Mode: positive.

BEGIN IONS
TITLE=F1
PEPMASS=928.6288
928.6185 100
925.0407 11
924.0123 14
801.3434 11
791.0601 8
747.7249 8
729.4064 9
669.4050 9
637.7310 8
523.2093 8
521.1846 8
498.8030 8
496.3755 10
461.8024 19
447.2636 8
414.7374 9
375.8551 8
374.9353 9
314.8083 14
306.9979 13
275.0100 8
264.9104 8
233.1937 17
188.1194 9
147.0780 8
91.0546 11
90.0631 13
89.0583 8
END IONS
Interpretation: Low-mass fragments fit 91.0546 C7H7+, 89.0583 C4H9O2+. Formula: undetermined. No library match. It comes off at 615 s.

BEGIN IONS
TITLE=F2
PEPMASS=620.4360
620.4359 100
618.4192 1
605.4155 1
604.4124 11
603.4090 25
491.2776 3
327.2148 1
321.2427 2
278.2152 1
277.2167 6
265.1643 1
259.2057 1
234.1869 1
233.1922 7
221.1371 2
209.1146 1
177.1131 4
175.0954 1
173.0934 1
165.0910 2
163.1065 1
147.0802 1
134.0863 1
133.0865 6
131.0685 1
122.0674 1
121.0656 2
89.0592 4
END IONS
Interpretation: Tentatively Igepal CA, CC(C)(C)CC(C)(C)c1ccc(OCCOCCOCCOCCOCCOCCOCCOCCOCCO)cc1 (C32H58O10, [M+NH4]+). Likely class: Benzene and substituted derivatives. It comes off at 617 s.
Possible structures for C32H58O10 [M+NH4]+ (probability): 0.59 Igepal CA, CC(C)(C)CC(C)(C)c1ccc(OCCOCCOCCOCCOCCOCCOCCOCCOCCO)cc1; 0.13 CCCCCCCCc1ccc(OCCOCCOCCOCCOCCOCCOCCOCCOCCO)cc1; 0.28 other
Peak formulas, by exact mass: 620.4359 = C32H62NO10+ (precursor); 603.4090 = C32H59O10+; 321.2427 = C20H33O3+; 277.2167 = C18H29O2+; 265.1643 = C12H25O6+; 259.2057 = C18H27O+; 221.1371 = C10H21O5+; 209.1146 = C12H17O3+; 165.0910 = C10H13O2+; 147.0802 = C10H11O+; 121.0656 = C8H9O+; 89.0592 = C4H9O2+

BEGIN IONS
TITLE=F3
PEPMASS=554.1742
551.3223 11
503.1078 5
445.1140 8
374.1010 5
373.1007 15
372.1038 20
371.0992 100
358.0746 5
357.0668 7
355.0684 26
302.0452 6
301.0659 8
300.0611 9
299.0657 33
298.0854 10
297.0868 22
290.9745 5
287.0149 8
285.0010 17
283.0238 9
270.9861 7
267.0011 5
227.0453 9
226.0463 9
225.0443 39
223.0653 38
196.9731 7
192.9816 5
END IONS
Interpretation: Likely siloxane background ion. It comes off at 619 s.

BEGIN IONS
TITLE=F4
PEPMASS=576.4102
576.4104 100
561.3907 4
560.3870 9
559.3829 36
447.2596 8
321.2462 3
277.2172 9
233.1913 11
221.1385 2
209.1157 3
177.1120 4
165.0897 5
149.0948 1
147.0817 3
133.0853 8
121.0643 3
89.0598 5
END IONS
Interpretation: Likely Anapoe-X-114, CC(C)(C)CC(C)(C)c1ccc(OCCOCCOCCOCCOCCOCCOCCOCCO)cc1 (C30H54O9, [M+NH4]+). Likely class: Benzene and substituted derivatives. It comes off at 621 s.
Possible structures for C30H54O9 [M+NH4]+ (probability): 0.75 Anapoe-X-114, CC(C)(C)CC(C)(C)c1ccc(OCCOCCOCCOCCOCCOCCOCCOCCO)cc1; 0.04 CCCCCCCCc1ccc(OCCOCCOCCOCCOCCOCCOCCOCCO)cc1; 0.21 other
Peak formulas, by exact mass: 576.4104 = C30H58NO9+ (precursor); 559.3829 = C30H55O9+; 447.2596 = C22H39O9+ (*c1ccc(OCCOCCOCCOCCOCCOCCOCCOCCO)cc1); 277.2172 = C18H29O2+ (*CCOCCOc1ccc(C(C)(C)CC(C)(C)C)cc1); 221.1385 = C10H21O5+ (*CCOCCOCCOCCOCCO); 209.1157 = C12H17O3+; 165.0897 = C10H13O2+; 121.0643 = C8H9O+; 89.0598 = C4H9O2+ (*CCOCCO)

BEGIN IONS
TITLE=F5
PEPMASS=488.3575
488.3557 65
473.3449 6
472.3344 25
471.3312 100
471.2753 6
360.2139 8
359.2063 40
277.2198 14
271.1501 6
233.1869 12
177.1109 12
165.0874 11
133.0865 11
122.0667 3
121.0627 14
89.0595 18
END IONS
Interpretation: Likely CC(C)(C)CC(C)(C)c1ccc(OCCOCCOCCOCCOCCOCCO)cc1 (C26H46O7, [M+NH4]+). Likely class: Benzene and substituted derivatives. It comes off at 622 s.
Possible structures for C26H46O7 [M+NH4]+ (probability): 0.75 CC(C)(C)CC(C)(C)c1ccc(OCCOCCOCCOCCOCCOCCO)cc1; 0.25 other
Peak formulas, by exact mass: 488.3557 = C26H50NO7+ (precursor); 471.3312 = C26H47O7+; 359.2063 = C18H31O7+ (*c1ccc(OCCOCCOCCOCCOCCOCCO)cc1)

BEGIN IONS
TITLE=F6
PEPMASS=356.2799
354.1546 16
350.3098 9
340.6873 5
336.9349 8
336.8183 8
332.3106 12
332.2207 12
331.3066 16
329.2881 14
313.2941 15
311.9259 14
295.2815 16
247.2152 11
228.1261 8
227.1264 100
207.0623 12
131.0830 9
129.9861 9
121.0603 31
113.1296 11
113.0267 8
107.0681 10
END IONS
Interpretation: Tentative composition C20H38NO4+. This scan alone may not settle the call. Some main peaks are unassigned, so the spectrum may be mixed. It comes off at 622 s.

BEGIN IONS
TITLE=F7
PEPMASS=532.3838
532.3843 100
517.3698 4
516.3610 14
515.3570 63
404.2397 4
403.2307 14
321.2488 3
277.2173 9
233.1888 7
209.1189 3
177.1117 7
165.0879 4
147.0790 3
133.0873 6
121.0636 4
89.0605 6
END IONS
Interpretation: Likely CC(C)(C)CC(C)(C)c1ccc(OCCOCCOCCOCCOCCOCCOCCO)cc1 (C28H50O8, [M+NH4]+). Likely class: Benzene and substituted derivatives. It comes off at 622 s.
Possible structures for C28H50O8 [M+NH4]+ (probability): 0.76 CC(C)(C)CC(C)(C)c1ccc(OCCOCCOCCOCCOCCOCCOCCO)cc1; 0.04 CCCCCC(C)(C)c1ccc(OCCOCCOCCOCCOCCOCCOCCO)cc1; 0.20 other
Peak formulas, by exact mass: 532.3843 = C28H54NO8+ (precursor); 515.3570 = C28H51O8+; 403.2307 = C20H35O8+ (*c1ccc(OCCOCCOCCOCCOCCOCCOCCO)cc1); 277.2173 = C18H29O2+ (*CCOCCOc1ccc(C(C)(C)CC(C)(C)C)cc1); 147.0790 = C10H11O+; 121.0636 = C8H9O+

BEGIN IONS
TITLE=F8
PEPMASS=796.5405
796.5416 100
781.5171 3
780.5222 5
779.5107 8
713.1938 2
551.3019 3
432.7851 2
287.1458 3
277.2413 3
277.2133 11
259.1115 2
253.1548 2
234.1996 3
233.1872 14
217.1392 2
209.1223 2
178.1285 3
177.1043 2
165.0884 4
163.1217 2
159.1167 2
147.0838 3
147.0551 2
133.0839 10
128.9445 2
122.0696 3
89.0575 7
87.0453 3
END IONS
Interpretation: Tentative composition C40H78NO14+. It comes off at 623 s.
Possible structures for C40H74O14 [M+NH4]+ (probability): 0.10 Triton X-100.13, CC(C)(C)CC(C)(C)c1ccc(OCCOCCOCCOCCOCCOCCOCCOCCOCCOCCOCCOCCOCCO)cc1; 0.09 CCCCCCCCc1ccc(OCCOCCOCCOCCOCCOCCOCCOCCOCCOCCOCCOCCOCCO)cc1; 0.81 other
Peak formulas, by exact mass: 796.5416 = C40H78NO14+ (precursor); 779.5107 = C40H75O14+; 551.3019 = C26H47O12+; 287.1458 = C14H23O6+; 277.2133 = C18H29O2+; 259.1115 = C19H15O+; 159.1167 = C12H15+; 87.0453 = C4H7O2+

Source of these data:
Organism or sample type: Citrus sinensis
Mass spectrometer: maXis 4G
Extract: ethanol (100%)
Material: leaf
Title: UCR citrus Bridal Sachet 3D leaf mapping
Tags: citrus, orange, HLB, greening, leaf
